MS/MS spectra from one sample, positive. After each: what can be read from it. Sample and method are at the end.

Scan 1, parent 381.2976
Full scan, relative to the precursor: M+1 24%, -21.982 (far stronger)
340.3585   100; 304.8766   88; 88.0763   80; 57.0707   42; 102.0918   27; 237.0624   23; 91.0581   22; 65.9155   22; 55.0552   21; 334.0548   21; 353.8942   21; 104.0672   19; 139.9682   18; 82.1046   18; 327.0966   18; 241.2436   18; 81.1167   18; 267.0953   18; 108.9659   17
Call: Composition C21H42NaO4+; not identified further. Another ion of the same compound would help confirm this. Much of the strong signal is not assigned to this ion. RT = 16.0 min CE 55.

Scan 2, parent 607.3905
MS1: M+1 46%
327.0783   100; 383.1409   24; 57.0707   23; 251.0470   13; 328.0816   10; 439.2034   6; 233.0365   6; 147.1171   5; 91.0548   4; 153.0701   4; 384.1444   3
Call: C38H56O4P+; most likely C38H55O4P as [M+H]+. No structure assigned. (p = 0.80). RT = 16.0 min CE 55.
Chance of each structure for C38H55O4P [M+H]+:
  19% CC(C)(C)c1ccc(OP(=O)(Oc2ccc(C(C)(C)C)cc2C(C)(C)C)Oc2ccc(C(C)(C)C)cc2C(C)(C)C)cc1 (in silico)
  81% something else
Peak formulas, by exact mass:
  57.0707 = C4H9+
  91.0548 = C7H7+
  147.1171 = C11H15+
  233.0365 = C12H10O3P+
  251.0470 = C12H12O4P+
  327.0783 = C18H16O4P+
  383.1409 = C22H24O4P+

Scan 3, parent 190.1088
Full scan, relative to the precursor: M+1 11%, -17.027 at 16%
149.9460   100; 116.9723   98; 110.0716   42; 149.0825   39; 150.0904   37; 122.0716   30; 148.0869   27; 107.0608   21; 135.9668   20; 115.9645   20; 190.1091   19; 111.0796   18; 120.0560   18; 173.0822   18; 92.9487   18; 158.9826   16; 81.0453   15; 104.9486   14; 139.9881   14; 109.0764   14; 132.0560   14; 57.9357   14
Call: Composition C9H12N5+; not identified further. A better scan would help confirm this. Much of the strong signal is not assigned to this ion. RT = 16.0 min CE 55.

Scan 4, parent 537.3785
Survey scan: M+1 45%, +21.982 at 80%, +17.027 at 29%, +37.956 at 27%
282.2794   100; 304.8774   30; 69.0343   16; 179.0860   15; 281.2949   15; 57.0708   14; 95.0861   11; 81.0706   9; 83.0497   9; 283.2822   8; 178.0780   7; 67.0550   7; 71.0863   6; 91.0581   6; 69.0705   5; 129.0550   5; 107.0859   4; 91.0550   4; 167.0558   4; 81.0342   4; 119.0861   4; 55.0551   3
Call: Fragments with one fitting formula: 95.0861 C7H11+, 83.0497 C5H7O+, 81.0706 C6H9+, 71.0863 C5H11+, 69.0705 C5H9+. No formula scored well. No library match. RT = 16.0 min CE 55.

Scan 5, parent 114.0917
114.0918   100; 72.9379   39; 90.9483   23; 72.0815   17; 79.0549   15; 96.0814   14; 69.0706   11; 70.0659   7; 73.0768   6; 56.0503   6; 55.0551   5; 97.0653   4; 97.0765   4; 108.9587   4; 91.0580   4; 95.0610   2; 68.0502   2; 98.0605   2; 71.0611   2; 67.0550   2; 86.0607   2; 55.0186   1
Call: Composition C6H12NO+; not identified further. (p = 1.00) The spectrum may be mixed. RT = 16.0 min CE 55.
Peak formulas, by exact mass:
  55.0551 = C4H7+ loss of C2H5NO
  56.0503 = C3H6N+ loss of C3H6O
  67.0550 = C5H7+ loss of CH5NO
  68.0502 = C4H6N+ loss of C2H6O
  69.0706 = C5H9+ loss of CH3NO
  70.0659 = C4H8N+ loss of C2H4O
  72.0815 = C4H10N+ loss of C2H2O
  79.0549 = C6H7+ loss of H2O + NH3
  96.0814 = C6H10N+ loss of H2O
  97.0653 = C6H9O+ loss of NH3
  98.0605 = C5H8NO+ loss of CH4
  114.0918 = C6H12NO+ (precursor)

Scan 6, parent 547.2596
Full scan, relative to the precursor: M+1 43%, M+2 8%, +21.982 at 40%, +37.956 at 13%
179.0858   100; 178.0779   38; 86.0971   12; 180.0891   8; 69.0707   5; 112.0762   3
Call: Ion formula probably C35H35N2O4+. (p = 0.87). RT = 16.0 min CE 55.
Peak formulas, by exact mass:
  69.0707 = C5H9+
  86.0971 = C5H12N+
  178.0779 = C14H10+•
  179.0858 = C14H11+

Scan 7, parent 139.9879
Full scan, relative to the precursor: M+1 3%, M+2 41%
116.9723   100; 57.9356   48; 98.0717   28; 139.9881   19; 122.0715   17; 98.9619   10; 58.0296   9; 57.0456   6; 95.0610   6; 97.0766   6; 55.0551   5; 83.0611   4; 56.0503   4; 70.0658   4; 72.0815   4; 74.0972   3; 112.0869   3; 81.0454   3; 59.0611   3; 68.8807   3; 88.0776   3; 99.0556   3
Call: Probably not a sample metabolite as such: nickel adduct ion, NiC4H6N2+. (p = 0.60). RT = 16.1 min CE 55.

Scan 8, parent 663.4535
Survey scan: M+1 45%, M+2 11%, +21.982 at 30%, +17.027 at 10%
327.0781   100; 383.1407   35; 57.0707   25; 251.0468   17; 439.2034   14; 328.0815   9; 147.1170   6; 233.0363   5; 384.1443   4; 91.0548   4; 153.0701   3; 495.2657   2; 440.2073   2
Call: C42H64O4P+; most likely C42H63O4P as [M+H]+. No structure assigned. RT = 16.1 min CE 55.

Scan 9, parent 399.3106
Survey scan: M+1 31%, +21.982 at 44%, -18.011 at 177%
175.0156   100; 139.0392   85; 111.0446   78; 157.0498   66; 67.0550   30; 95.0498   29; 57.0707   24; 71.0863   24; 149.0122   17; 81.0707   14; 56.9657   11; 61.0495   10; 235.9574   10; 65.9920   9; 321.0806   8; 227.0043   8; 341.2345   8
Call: C23H43O5+; most likely C23H42O5 as [M+H]+. No structure assigned. (p = 0.85). RT = 16.1 min CE 55.
Peak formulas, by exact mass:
  57.0707 = C4H9+
  67.0550 = C5H7+
  71.0863 = C5H11+
  81.0707 = C6H9+
  95.0498 = C6H7O+
  111.0446 = C6H7O2+
  139.0392 = C7H7O3+
  157.0498 = C7H9O4+
  341.2345 = C19H33O5+ loss of C4H10

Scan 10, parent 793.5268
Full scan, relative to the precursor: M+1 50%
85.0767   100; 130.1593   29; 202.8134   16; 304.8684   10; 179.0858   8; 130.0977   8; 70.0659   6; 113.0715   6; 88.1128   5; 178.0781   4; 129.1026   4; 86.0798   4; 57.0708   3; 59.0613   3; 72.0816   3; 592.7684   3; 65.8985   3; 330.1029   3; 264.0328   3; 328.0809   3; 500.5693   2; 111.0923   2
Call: Fragments with one fitting formula: 130.1593 C8H20N+, 130.0977 C5H12N3O+, 113.0715 C5H9N2O+, 85.0767 C4H9N2+. No formula scored well. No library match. RT = 16.0 min CE 55.

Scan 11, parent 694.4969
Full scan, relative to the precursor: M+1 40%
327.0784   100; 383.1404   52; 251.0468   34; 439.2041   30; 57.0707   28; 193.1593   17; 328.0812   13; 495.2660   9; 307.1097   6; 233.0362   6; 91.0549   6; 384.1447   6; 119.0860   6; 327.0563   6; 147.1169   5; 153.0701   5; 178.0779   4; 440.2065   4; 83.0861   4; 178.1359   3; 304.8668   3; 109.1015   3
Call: Ion formula probably C43H69NO4P+. (p = 0.73). RT = 16.0 min CE 55.
Peak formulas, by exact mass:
  57.0707 = C4H9+
  91.0549 = C7H7+
  119.0860 = C9H11+
  147.1169 = C11H15+
  153.0701 = C12H9+
  193.1593 = C13H21O+
  233.0362 = C12H10O3P+
  251.0468 = C12H12O4P+
  307.1097 = C16H20O4P+
  327.0784 = C18H16O4P+
  439.2041 = C26H32O4P+

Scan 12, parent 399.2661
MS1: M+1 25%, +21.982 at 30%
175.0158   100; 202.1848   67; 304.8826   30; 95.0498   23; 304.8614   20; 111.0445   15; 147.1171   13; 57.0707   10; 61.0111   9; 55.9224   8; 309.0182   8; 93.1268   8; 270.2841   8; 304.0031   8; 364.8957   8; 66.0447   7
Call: Ion formula probably C22H40O4P+. (p = 0.77). RT = 16.0 min CE 55.
Chance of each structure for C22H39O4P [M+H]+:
  23% bis(2-ethylhexyl) phenyl phosphate, CCCCC(CC)COP(=O)(OCC(CC)CCCC)Oc1ccccc1
  18% bis(6-methylheptyl) phenyl phosphate, CC(C)CCCCCOP(=O)(OCCCCCC(C)C)Oc1ccccc1
  4% dioctan-2-yl phenyl phosphate, CCCCCCC(C)OP(=O)(Oc1ccccc1)OC(C)CCCCCC
  55% something else
Peak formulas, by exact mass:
  57.0707 = C4H9+
  95.0498 = C6H7O+
  147.1171 = C11H15+
  175.0158 = C6H8O4P+

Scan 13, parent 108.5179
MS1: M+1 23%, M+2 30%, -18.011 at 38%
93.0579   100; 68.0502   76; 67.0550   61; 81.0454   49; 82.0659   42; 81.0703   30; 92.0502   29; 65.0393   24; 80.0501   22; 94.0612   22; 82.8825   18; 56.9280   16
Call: No formula scored well. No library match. RT = 15.9 min CE 55.

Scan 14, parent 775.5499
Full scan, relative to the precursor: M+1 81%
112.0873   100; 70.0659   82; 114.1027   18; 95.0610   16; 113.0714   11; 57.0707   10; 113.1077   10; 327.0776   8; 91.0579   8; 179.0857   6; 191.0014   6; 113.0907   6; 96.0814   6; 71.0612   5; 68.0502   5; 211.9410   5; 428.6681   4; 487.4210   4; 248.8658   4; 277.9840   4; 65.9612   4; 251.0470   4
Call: Fragments with one fitting formula: 114.1027 C5H12N3+, 113.1077 C6H13N2+, 113.0714 C5H9N2O+, 112.0873 C5H10N3+, 96.0814 C6H10N+, 95.0610 C5H7N2+, 70.0659 C4H8N+, 68.0502 C4H6N+. Possible markers: 70.0659 (proline immonium). No formula scored well. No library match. RT = 16.0 min CE 55.

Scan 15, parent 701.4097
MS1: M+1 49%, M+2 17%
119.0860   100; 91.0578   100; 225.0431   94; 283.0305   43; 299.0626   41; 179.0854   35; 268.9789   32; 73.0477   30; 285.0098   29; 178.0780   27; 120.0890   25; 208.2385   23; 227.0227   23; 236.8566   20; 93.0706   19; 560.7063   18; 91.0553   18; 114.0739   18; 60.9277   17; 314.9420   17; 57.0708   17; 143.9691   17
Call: Composition C42H63KO4P+; not identified further. Another ion of the same compound would help confirm this. RT = 16.0 min CE 55.

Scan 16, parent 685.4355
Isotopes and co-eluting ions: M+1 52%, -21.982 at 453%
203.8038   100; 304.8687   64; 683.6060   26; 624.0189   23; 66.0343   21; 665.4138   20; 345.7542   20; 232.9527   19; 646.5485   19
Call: Ion formula probably C42H63NaO4P+. Another ion of the same compound would help confirm this. Much of the strong signal is not assigned to this ion. RT = 16.0 min CE 55.

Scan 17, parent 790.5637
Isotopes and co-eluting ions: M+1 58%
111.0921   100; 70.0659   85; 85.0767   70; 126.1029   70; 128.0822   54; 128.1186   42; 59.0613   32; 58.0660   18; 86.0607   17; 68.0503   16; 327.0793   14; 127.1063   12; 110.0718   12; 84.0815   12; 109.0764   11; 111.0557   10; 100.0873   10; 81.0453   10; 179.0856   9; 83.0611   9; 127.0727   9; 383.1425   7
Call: Fragments with one fitting formula: 128.1186 C6H14N3+, 128.0822 C5H10N3O+, 126.1029 C6H12N3+, 111.0921 C6H11N2+, 111.0557 C5H7N2O+, 110.0718 C5H8N3+, 109.0764 C6H9N2+, 100.0873 C4H10N3+, 86.0607 C4H8NO+, 85.0767 C4H9N2+, 84.0815 C5H10N+, 83.0611 C4H7N2+, 81.0453 C4H5N2+. No formula scored well. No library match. RT = 16.0 min CE 55.

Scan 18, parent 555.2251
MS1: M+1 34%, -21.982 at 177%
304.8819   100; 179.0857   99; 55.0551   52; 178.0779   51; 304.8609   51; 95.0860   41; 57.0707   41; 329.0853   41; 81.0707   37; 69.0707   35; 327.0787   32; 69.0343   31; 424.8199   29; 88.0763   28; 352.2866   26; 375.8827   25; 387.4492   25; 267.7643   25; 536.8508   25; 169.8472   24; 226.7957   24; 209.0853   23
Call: C34H32N2NaO4+; most likely C34H32N2O4 as [M+Na]+. No structure assigned. Another ion of the same compound would help confirm this. (p = 0.87). RT = 16.0 min CE 55.
Peak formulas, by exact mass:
  55.0551 = C4H7+
  57.0707 = C4H9+
  69.0343 = C4H5O+
  69.0707 = C5H9+
  81.0707 = C6H9+
  88.0763 = C4H10NO+
  95.0860 = C7H11+
  178.0779 = C14H10+•
  179.0857 = C14H11+
  327.0787 = C23H12NaO+

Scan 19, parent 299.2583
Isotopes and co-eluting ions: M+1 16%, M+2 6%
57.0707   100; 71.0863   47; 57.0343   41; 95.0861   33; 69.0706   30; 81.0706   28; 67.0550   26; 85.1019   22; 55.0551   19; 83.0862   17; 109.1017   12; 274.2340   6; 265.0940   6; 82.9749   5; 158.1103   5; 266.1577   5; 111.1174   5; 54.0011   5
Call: Tentatively the lipid MG 15:0 (C18H36O4, [M+H-H2O]+). (p = 0.51). RT = 16.0 min CE 55.
Peak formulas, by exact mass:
  55.0551 = C4H7+
  57.0343 = C3H5O+
  57.0707 = C4H9+
  67.0550 = C5H7+
  69.0706 = C5H9+
  71.0863 = C5H11+
  81.0706 = C6H9+
  83.0862 = C6H11+
  85.1019 = C6H13+
  95.0861 = C7H11+
  109.1017 = C8H13+
  111.1174 = C8H15+

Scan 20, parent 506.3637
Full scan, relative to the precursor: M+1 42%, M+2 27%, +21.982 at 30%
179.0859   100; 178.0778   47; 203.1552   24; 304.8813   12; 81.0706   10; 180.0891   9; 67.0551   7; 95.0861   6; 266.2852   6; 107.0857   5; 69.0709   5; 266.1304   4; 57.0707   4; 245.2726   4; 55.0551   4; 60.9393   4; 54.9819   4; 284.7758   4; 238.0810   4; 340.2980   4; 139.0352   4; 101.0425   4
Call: Ion formula probably C33H48NO3+. (p = 0.72). RT = 16.0 min CE 55.
Peak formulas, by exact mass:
  55.0551 = C4H7+
  57.0707 = C4H9+
  67.0551 = C5H7+
  69.0709 = C5H9+
  81.0706 = C6H9+
  95.0861 = C7H11+
  107.0857 = C8H11+
  178.0778 = C14H10+•
  179.0859 = C14H11+
  266.2852 = C18H36N+

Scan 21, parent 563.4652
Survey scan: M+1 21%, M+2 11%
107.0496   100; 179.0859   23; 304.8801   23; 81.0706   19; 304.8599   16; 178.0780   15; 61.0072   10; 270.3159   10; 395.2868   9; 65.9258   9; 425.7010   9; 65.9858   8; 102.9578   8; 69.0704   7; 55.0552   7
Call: Fragments with one fitting formula: 107.0496 C7H7O+, 81.0706 C6H9+, 69.0704 C5H9+. No formula scored well. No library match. RT = 16.0 min CE 55.

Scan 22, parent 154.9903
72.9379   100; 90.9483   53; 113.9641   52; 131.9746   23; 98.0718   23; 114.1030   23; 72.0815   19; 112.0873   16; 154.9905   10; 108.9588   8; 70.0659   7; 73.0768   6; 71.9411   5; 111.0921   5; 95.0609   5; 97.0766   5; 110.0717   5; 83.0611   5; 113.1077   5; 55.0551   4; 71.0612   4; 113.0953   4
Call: No formula scored well. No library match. RT = 15.9 min CE 55.

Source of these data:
Sample origin: Bacteroides thetaiotaomicron
Acquired on: Thermo Q-Exactive HF
Study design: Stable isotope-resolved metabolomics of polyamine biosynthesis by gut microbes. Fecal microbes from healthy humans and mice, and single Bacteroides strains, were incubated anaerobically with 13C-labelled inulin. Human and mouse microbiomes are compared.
Time: 24 h
Method: Fmoc-derivatization-LC-HRMS
Treatment: 13C-labelled inulin tracer
Strain: ATCC 29148
Material: microbial cells
Study: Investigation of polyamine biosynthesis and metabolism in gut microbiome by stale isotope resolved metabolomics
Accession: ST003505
